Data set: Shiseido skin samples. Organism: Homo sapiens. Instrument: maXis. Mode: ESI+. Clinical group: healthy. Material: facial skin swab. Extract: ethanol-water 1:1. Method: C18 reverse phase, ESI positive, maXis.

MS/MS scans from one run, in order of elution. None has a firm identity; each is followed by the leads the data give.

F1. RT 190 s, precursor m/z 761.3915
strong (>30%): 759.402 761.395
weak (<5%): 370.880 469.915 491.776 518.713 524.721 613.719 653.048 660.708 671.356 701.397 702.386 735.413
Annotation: Tentative composition C32H66KO17+. Another ion of the same compound would help confirm this.

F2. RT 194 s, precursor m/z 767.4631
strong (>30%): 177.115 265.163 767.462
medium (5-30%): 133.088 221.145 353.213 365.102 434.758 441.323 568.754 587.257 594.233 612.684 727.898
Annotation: Tentative composition C34H71O18+. A better scan would help confirm this. Some main peaks are unassigned, so the spectrum may be mixed.

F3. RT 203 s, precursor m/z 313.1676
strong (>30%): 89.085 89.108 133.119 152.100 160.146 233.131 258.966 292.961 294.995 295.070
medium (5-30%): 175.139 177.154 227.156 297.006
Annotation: By mass alone: 160.146 C7H18N3O+, 89.108 C4H13N2+. Formula: undetermined. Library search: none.

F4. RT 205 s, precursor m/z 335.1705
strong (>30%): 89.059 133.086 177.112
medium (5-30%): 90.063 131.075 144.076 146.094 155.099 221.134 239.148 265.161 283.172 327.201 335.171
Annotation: By mass alone: 89.059 C4H9O2+. Formula: undetermined. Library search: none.

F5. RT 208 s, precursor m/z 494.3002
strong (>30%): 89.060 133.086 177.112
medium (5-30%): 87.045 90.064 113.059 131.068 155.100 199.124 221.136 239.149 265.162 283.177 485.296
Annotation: By mass alone: 89.060 C4H9O2+, 87.045 C4H7O2+. Formula: undetermined. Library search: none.

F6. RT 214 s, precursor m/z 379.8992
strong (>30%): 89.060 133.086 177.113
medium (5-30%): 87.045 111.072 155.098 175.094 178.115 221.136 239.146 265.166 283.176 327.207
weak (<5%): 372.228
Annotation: By mass alone: 89.060 C4H9O2+, 87.045 C4H7O2+. Formula: undetermined. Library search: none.

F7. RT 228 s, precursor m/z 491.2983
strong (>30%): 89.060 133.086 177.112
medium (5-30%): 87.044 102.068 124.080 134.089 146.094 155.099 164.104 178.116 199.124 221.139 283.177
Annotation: By mass alone: 89.060 C4H9O2+, 87.044 C4H7O2+. Formula: undetermined. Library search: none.

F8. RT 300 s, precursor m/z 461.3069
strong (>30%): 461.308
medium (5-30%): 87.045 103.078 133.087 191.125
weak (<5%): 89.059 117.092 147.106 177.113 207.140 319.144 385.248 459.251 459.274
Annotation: By mass alone: 89.059 C4H9O2+, 87.045 C4H7O2+. Formula: undetermined. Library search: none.
